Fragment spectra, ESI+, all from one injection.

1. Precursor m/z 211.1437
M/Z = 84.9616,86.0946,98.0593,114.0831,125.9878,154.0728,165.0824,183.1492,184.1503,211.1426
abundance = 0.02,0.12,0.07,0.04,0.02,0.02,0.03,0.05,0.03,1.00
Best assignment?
Ion C11H19N2O2+, likely [M+H]+ of C11H18N2O2; structure open. tR 2.1 min.

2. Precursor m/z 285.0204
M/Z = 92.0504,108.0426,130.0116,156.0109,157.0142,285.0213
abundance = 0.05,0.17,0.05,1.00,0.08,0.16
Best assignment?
[M+H]+ of C10H9ClN4O2S, probably Sulfachloropyridazine, Nc1ccc(S(=O)(=O)Nc2ccc(Cl)nn2)cc1. Class: Benzene and substituted derivatives. tR 2.5 min.
Candidates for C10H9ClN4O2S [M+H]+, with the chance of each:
Sulfachloropyridazine, Nc1ccc(S(=O)(=O)Nc2ccc(Cl)nn2)cc1 (87%)
Sulfaclozine, Nc1ccc(S(=O)(=O)Nc2cncc(Cl)n2)cc1 (4%)
something else (9%)
Assigned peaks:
92.0504 C6H6N+ (piece *c1ccc(N)cc1)
108.0426 C4H4N4+•
156.0109 C6H6NO2S+ (piece *S(=O)(=O)c1ccc(N)cc1)
285.0213 C10H10ClN4O2S+ (precursor)

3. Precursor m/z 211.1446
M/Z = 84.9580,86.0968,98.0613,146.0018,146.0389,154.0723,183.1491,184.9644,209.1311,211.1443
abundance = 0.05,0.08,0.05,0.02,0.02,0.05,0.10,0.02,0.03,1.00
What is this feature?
[M+H]+ of C11H18N2O2; a weak lead is Cyclo(proline-leucine), CC(C)CC1NC(=O)C2CCCN2C1=O or something close to it. Class: Carboxylic acids and derivatives. tR 2.1 min.
Candidates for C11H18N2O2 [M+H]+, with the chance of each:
Cyclo(proline-leucine), CC(C)CC1NC(=O)C2CCCN2C1=O (44%)
CCCCC1NC(=O)C2CCCN2C1=O (12%)
something else (44%)
Assigned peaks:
86.0968 C5H12N+ (loss of C6H7NO2)
154.0723 C7H10N2O2+•
183.1491 C10H19N2O+ (loss of CO)
211.1443 C11H19N2O2+ (precursor)

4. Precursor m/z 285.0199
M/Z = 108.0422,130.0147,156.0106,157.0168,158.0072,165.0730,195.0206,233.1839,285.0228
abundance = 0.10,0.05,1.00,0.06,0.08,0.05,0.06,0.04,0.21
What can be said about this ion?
[M+H]+ of C10H9ClN4O2S, probably Sulfachloropyridazine, Nc1ccc(S(=O)(=O)Nc2ccc(Cl)nn2)cc1. Class: Benzene and substituted derivatives. tR 2.6 min.
Candidates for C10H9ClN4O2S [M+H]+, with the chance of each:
Sulfachloropyridazine, Nc1ccc(S(=O)(=O)Nc2ccc(Cl)nn2)cc1 (72%)
Sulfaclozine, Nc1ccc(S(=O)(=O)Nc2cncc(Cl)n2)cc1 (9%)
something else (19%)
Assigned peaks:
108.0422 C4H4N4+•
156.0106 C6H6NO2S+ (piece *S(=O)(=O)c1ccc(N)cc1)
285.0228 C10H10ClN4O2S+ (precursor)

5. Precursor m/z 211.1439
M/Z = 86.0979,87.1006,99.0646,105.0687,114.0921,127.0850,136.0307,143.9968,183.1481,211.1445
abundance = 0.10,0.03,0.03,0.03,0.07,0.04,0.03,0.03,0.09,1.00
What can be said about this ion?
Ion formula C11H19N2O2+; adduct and structure open. tR 2.4 min.

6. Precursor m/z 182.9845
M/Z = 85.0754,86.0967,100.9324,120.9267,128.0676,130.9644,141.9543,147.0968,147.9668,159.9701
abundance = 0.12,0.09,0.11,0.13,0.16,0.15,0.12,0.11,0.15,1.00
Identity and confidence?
Reads as inorganic or metal-containing ion. This scan alone may not settle the call. tR 2.3 min.

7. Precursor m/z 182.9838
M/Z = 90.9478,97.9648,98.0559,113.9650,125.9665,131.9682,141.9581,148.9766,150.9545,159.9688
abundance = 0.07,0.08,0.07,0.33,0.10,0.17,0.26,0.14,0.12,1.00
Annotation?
Reads as inorganic or metal-containing ion. tR 1.8 min.

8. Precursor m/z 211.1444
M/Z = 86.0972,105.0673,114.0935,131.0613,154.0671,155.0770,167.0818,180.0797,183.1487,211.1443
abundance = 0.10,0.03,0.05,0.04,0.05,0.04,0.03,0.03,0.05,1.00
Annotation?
Ion C11H19N2O2+, likely [M+H]+ of C11H18N2O2; structure open. tR 1.4 min.

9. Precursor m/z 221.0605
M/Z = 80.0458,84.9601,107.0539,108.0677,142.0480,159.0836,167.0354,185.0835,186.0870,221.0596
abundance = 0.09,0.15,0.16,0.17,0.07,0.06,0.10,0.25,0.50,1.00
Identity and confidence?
Tentative composition C10H10ClN4+. This scan alone may not settle the call. tR 0.7 min.

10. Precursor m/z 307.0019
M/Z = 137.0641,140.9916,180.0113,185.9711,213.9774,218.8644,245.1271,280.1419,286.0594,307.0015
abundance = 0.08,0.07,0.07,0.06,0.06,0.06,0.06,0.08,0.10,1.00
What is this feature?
Ion formula C10H9ClN4NaO2S+; adduct and structure open. Another ion of the same compound would help confirm this. tR 2.5 min.

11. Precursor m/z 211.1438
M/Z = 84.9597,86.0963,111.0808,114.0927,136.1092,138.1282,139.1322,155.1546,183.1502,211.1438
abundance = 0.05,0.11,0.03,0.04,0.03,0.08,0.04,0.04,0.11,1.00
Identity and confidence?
[M+H]+ of C11H18N2O2; a weak lead is Cyclo(proline-leucine), CC(C)CC1NC(=O)C2CCCN2C1=O or something close to it. tR 0.8 min.

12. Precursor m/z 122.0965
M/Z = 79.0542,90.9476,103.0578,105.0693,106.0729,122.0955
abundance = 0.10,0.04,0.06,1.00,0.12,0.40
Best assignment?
Ion formula C8H12N+; adduct and structure open. Class: Benzene and substituted derivatives. This scan alone may not settle the call. tR 1.6 min.
Assigned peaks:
79.0542 C6H7+ (loss of C2H5N)
105.0693 C8H9+ (loss of NH3)
122.0955 C8H12N+ (precursor)

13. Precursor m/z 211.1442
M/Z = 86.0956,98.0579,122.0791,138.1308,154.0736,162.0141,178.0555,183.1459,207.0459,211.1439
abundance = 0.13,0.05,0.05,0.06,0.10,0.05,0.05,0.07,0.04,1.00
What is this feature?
Ion C11H19N2O2+, likely [M+H]+ of C11H18N2O2; structure open. tR 1.8 min.

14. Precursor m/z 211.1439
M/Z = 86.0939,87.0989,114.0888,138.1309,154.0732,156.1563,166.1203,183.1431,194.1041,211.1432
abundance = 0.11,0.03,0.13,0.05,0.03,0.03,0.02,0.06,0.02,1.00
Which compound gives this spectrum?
Ion formula C11H19N2O2+; adduct and structure open. tR 1.5 min.

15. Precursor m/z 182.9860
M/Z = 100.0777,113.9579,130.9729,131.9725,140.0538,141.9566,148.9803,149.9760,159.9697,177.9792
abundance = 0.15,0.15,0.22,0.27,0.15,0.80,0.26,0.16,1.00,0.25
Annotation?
Tentative composition C9H4NaOS+. This scan alone may not settle the call. Some main peaks are unassigned, so the spectrum may be mixed. tR 1.2 min.

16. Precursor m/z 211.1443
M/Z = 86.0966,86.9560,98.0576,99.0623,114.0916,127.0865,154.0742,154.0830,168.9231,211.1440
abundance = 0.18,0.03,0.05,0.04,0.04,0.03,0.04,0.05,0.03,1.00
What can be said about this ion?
Tentative composition C11H19N2O2+. tR 1.0 min.

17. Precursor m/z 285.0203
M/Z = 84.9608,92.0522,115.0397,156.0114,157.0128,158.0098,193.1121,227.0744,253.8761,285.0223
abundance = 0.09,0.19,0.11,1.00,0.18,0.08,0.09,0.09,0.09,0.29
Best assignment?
Tentatively Sulfaclozine, Nc1ccc(S(=O)(=O)Nc2cncc(Cl)n2)cc1 (C10H9ClN4O2S, [M+H]+). Class: Benzene and substituted derivatives. tR 2.6 min.
Candidates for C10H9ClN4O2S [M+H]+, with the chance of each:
Sulfaclozine, Nc1ccc(S(=O)(=O)Nc2cncc(Cl)n2)cc1 (56%)
Sulfachloropyridazine, Nc1ccc(S(=O)(=O)Nc2ccc(Cl)nn2)cc1 (37%)
sulfachlorpyrazine, Nc1ccc(S(=O)(=O)Nc2cnc(Cl)cn2)cc1 (3%)
something else (4%)
Assigned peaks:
156.0114 C6H6NO2S+ (loss of C4H4ClN3)
285.0223 C10H10ClN4O2S+ (precursor)

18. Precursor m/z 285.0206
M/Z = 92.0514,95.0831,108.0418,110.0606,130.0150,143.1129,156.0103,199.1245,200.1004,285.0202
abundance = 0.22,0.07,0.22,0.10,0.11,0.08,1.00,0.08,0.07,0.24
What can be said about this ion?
Tentatively Sulfachloropyridazine, Nc1ccc(S(=O)(=O)Nc2ccc(Cl)nn2)cc1 (C10H9ClN4O2S, [M+H]+). Class: Benzene and substituted derivatives. This scan alone may not settle the call. tR 2.6 min.
Candidates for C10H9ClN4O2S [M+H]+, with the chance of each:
Sulfachloropyridazine, Nc1ccc(S(=O)(=O)Nc2ccc(Cl)nn2)cc1 (52%)
Sulfaclozine, Nc1ccc(S(=O)(=O)Nc2cncc(Cl)n2)cc1 (35%)
something else (13%)
Assigned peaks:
108.0418 C4H4N4+•
110.0606 C6H8NO+ (loss of C4H2ClN3OS)
156.0103 C6H6NO2S+ (loss of C4H4ClN3)
285.0202 C10H10ClN4O2S+ (precursor)

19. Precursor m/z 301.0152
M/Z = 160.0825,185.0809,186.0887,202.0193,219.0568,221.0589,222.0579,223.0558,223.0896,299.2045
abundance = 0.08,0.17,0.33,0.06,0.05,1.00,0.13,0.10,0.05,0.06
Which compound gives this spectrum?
Losses from the precursor: SO3 to 221.0589. Formula candidates: C10H10ClN4O3S+ (62% of fragment height). tR 0.7 min.

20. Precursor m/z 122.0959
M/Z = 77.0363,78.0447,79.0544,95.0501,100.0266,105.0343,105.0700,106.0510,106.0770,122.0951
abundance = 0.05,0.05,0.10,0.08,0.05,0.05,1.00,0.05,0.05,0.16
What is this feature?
Ion formula C8H12N+; adduct and structure open. This scan alone may not settle the call. tR 1.7 min.
Assigned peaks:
79.0544 C6H7+ (loss of C2H5N)
105.0700 C8H9+ (loss of NH3)
122.0951 C8H12N+ (precursor)

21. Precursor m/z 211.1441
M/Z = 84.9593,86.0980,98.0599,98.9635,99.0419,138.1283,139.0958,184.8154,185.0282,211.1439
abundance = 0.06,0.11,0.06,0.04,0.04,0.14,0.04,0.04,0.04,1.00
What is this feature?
Tentative composition C11H19N2O2+. tR 2.0 min.

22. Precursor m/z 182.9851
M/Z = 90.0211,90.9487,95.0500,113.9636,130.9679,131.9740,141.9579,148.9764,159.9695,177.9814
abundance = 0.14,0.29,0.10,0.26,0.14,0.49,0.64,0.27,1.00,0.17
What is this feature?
Reads as inorganic or metal-containing ion. tR 0.9 min.

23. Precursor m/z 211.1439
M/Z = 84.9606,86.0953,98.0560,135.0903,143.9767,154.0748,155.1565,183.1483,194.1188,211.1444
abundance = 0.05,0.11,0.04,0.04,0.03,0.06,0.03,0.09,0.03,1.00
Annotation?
[M+H]+ of C11H18N2O2: Cyclo(proline-leucine), CC(C)CC1NC(=O)C2CCCN2C1=O, or an isomer much like it. tR 1.9 min.

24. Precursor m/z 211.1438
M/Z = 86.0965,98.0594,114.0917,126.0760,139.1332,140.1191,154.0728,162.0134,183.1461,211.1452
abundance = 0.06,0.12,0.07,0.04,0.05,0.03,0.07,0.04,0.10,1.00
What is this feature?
[M+H]+ of C11H18N2O2; a weak lead is Cyclo(proline-leucine), CC(C)CC1NC(=O)C2CCCN2C1=O or something close to it. tR 1.9 min.

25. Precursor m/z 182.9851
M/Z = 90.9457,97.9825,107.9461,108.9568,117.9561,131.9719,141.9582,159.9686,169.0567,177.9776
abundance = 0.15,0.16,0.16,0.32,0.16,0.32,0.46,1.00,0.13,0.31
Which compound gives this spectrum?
Reads as inorganic or metal-containing ion. This scan alone may not settle the call. tR 0.9 min.

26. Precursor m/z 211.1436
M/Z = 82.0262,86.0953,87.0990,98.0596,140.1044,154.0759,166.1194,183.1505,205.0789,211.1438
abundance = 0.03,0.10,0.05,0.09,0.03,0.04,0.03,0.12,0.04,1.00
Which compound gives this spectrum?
Ion formula C11H19N2O2+; adduct and structure open. tR 2.0 min.

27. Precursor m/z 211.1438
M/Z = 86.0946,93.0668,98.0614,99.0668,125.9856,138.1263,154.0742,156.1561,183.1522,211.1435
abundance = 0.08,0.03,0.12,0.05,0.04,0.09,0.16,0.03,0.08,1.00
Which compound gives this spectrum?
[M+H]+ of C11H18N2O2; a weak lead is Cyclo(proline-leucine), CC(C)CC1NC(=O)C2CCCN2C1=O or something close to it. tR 2.4 min.

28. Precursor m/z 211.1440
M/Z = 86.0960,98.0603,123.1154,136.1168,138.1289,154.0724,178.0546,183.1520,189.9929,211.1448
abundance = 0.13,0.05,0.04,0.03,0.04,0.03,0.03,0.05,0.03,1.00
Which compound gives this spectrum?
Tentative composition C11H19N2O2+. tR 2.6 min.

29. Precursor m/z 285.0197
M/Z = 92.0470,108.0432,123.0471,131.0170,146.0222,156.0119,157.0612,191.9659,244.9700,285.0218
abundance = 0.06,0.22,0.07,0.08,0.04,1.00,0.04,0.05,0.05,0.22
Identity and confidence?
Tentatively Sulfachloropyridazine, Nc1ccc(S(=O)(=O)Nc2ccc(Cl)nn2)cc1 (C10H9ClN4O2S, [M+H]+). Class: Benzene and substituted derivatives. tR 2.6 min.
Candidates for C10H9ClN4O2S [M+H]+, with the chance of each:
Sulfachloropyridazine, Nc1ccc(S(=O)(=O)Nc2ccc(Cl)nn2)cc1 (56%)
Sulfaclozine, Nc1ccc(S(=O)(=O)Nc2cncc(Cl)n2)cc1 (32%)
4-amino-N-(3-chloropyrazin-2-yl)benzenesulfonamide, Nc1ccc(S(=O)(=O)Nc2nccnc2Cl)cc1 (4%)
sulfachlorpyrazine, Nc1ccc(S(=O)(=O)Nc2cnc(Cl)cn2)cc1 (3%)
something else (5%)
Assigned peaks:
108.0432 C6H6NO+ (loss of C4H4ClN3OS)
131.0170 C5H7O2S+ (loss of C5H3ClN4)
156.0119 C6H6NO2S+ (loss of C4H4ClN3)
285.0218 C10H10ClN4O2S+ (precursor)

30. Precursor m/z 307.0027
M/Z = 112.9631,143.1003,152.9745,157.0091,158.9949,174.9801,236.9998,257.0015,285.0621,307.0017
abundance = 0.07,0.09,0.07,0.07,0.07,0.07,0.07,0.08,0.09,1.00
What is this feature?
Tentative composition C10H9ClN4NaO2S+. Another ion of the same compound would help confirm this. tR 2.5 min.
Assigned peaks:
236.9998 C9H6ClN4S+ (loss of CH3NaO2)
257.0015 C9H8ClN3O2S+•
307.0017 C10H9ClN4NaO2S+ (precursor)

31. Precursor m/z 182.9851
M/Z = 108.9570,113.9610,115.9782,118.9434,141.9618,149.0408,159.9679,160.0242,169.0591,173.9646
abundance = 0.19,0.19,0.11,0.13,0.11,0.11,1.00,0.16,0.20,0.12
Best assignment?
Reads as inorganic or metal-containing ion. This scan alone may not settle the call. tR 2.1 min.

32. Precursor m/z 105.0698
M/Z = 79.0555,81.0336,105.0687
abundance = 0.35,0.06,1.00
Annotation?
Tentative composition C8H9+. This scan alone may not settle the call. tR 1.7 min.

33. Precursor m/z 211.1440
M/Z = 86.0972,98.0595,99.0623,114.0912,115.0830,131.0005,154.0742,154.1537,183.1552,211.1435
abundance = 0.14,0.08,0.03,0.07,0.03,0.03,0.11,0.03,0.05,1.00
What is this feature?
[M+H]+ of C11H18N2O2; a weak lead is Cyclo(proline-leucine), CC(C)CC1NC(=O)C2CCCN2C1=O or something close to it. Class: Carboxylic acids and derivatives. tR 2.4 min.
Candidates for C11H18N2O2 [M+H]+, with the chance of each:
Cyclo(proline-leucine), CC(C)CC1NC(=O)C2CCCN2C1=O (56%)
CCCCC1NC(=O)C2CCCN2C1=O (7%)
something else (37%)
Assigned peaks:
86.0972 C5H12N+ (loss of C6H7NO2)
98.0595 C5H8NO+ (loss of C6H11NO)
114.0912 C6H12NO+ (loss of C5H7NO)
154.0742 C7H10N2O2+•
211.1435 C11H19N2O2+ (precursor)

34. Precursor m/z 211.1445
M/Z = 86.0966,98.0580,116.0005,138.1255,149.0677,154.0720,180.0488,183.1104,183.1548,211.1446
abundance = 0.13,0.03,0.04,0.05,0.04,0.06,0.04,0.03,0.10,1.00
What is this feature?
Tentative composition C11H19N2O2+. tR 1.6 min.

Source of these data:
Mass spectrometer: maXis
Method: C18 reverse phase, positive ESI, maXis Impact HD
Run type: blank
Dataset: HMP cultures full set
